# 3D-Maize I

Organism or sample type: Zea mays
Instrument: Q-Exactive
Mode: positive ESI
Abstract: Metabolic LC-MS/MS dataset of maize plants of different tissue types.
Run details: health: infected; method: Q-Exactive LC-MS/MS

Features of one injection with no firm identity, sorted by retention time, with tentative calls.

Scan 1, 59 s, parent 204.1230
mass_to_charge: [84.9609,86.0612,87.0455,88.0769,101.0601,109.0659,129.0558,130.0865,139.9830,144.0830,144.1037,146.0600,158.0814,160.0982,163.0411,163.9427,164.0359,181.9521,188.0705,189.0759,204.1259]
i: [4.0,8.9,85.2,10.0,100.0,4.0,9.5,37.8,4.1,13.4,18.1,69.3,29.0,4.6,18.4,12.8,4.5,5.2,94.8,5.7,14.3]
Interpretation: Best ion formula, uncertain: C9H18NO4+.

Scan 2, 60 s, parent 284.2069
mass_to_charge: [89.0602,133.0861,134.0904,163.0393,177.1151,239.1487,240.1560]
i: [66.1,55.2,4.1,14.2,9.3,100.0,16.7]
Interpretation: Tentatively 3,6,9,12,15-Pentaoxaheptadecan-1-ol, CCOCCOCCOCCOCCOCCO (C12H26O6, [M+NH4]+). Class: Organooxygen compounds.
Ranked candidates for C12H26O6 [M+NH4]+: 3,6,9,12,15-Pentaoxaheptadecan-1-ol, CCOCCOCCOCCOCCOCCO, p=54%; something else, p=46%
Peak formulas, by exact mass: 89.0602 C4H9O2+; 133.0861 C6H13O3+; 239.1487 C10H23O6+

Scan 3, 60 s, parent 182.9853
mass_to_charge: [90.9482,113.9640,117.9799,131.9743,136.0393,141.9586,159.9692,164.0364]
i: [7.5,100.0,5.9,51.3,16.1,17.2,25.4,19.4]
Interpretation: Likely inorganic or metal-containing ion.

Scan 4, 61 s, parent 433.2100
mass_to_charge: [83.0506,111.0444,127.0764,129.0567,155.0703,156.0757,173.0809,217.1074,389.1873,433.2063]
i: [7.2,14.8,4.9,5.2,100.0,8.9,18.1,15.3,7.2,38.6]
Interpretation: Tentative formulas, best first: C24H30N2NaO4+, score 0.19. Low-mass fragments fit 155.0703 C8H11O3+, 111.0444 C6H7O2+.

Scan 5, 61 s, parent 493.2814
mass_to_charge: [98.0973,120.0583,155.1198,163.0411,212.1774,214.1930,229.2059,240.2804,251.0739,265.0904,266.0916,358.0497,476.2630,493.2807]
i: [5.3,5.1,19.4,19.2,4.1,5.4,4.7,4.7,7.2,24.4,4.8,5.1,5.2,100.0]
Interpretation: Ion formula C28H37N4O4+; adduct and structure open. This scan alone may not settle the call.

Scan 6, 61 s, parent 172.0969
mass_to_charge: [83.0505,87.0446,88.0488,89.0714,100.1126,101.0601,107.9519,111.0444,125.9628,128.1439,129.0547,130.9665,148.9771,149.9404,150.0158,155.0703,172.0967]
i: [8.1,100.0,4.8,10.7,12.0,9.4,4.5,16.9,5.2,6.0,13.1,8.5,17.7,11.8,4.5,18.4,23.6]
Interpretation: Best ion formula, uncertain: C8H14NO3+.
Peak formulas, by exact mass: 87.0446 C4H7O2+; 100.1126 C6H14N+; 101.0601 C5H9O2+; 111.0444 C6H7O2+; 129.0547 C6H9O3+; 155.0703 C8H11O3+; 172.0967 C8H14NO3+ precursor

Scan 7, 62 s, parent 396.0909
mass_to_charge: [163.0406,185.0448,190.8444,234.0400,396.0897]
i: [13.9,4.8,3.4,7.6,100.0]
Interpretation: Tentatively DIMBOA + O-Hex, COc1ccc2c(c1)OC(OC1OC(CO)C(O)C(O)C1O)C(=O)N2O or a related isomer (C15H19NO10, [M+Na]+). This scan alone may not settle the call.
Ranked candidates for C15H19NO10 [M+Na]+: DIMBOA + O-Hex, COc1ccc2c(c1)OC(OC1OC(CO)C(O)C(O)C1O)C(=O)N2O, p=62%; COc1ccc2c(c1)OC(O)C(=O)N2OC1OC(CO)C(O)C(O)C1O, p=3%; something else, p=35%
Peak formulas, by exact mass: 185.0448 C8H9O5+; 234.0400 C11H8NO5+; 396.0897 C15H19NNaO10+ precursor

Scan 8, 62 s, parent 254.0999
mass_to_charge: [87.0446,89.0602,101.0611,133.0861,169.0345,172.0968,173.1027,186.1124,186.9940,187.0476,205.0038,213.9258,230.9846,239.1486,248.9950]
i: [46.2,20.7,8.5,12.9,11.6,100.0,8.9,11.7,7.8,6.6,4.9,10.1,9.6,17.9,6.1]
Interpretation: Likely formula C10H17NO5 ([M+Na]+, ion C10H17NNaO5+). This scan alone may not settle the call.
Ranked candidates for C10H17NO5 [M+Na]+: 2-[acetyl(2-acetyloxyethyl)amino]ethyl acetate, CC(=O)OCCN(CCOC(C)=O)C(C)=O, p=29%; something else, p=71%
Peak formulas, by exact mass: 87.0446 C4H7O2+; 89.0602 C4H9O2+; 133.0861 C6H13O3+; 172.0968 C8H14NO3+; 186.1124 C9H16NO3+

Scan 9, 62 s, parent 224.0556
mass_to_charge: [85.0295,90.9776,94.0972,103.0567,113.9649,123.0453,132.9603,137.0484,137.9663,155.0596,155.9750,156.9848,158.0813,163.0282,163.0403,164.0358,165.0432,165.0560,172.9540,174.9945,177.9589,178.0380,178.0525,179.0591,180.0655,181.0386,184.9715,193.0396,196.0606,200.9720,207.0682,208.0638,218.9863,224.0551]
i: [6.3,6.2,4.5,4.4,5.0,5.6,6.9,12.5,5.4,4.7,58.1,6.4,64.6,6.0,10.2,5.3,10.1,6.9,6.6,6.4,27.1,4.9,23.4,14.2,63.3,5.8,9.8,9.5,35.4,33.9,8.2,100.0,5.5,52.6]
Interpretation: Best ion formula, uncertain: C10H10NO5+. This scan alone may not settle the call. Some main peaks are unassigned, so the spectrum may be mixed.

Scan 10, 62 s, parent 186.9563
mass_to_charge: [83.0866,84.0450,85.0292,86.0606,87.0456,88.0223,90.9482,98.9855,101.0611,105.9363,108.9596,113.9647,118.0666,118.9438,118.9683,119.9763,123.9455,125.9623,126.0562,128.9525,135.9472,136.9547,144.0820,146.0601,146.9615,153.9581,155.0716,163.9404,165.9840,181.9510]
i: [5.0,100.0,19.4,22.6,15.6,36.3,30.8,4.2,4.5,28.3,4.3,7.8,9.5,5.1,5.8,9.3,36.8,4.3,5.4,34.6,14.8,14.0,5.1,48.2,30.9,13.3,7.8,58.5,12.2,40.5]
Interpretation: Likely inorganic or metal-containing ion.

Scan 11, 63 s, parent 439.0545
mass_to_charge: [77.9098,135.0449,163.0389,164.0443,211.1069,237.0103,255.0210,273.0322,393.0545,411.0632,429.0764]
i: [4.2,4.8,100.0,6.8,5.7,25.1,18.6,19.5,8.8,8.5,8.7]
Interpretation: Likely calcium adduct ion: CaC17H19O11+.

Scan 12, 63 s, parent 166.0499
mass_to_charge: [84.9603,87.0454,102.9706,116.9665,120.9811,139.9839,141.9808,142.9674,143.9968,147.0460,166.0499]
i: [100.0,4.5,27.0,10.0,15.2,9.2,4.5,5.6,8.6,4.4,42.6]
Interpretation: Likely calcium adduct ion: CaC2H12N3O3+.

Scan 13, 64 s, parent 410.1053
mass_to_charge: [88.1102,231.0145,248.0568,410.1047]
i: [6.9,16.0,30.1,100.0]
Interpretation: Likely formula C16H21NO10 ([M+Na]+, ion C16H21NNaO10+). This scan alone may not settle the call.
Ranked candidates for C16H21NO10 [M+Na]+: COc1ccc2c(c1OC)OC(OC1OC(CO)C(O)C(O)C1O)C(=O)N2, p=17%; something else, p=83%
Peak formulas, by exact mass: 231.0145 C8H7O8+; 248.0568 C12H10NO5+; 410.1047 C16H21NNaO10+ precursor

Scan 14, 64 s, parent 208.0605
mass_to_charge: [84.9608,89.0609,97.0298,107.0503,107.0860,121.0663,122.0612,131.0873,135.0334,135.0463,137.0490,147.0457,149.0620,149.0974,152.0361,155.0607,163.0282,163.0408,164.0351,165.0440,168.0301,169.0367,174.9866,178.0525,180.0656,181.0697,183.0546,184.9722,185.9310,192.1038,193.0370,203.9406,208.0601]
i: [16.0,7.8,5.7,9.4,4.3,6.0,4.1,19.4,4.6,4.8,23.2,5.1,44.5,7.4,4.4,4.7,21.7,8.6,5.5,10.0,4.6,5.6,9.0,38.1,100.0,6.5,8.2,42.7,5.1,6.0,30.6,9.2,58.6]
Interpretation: Best ion formula, uncertain: C10H10NO4+.

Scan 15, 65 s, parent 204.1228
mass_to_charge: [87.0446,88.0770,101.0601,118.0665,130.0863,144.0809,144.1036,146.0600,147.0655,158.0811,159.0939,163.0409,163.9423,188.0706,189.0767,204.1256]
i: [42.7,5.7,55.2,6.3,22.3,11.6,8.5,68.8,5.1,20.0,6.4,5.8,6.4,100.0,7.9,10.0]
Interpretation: Best ion formula, uncertain: C9H18NO4+. Some main peaks are unassigned, so the spectrum may be mixed.
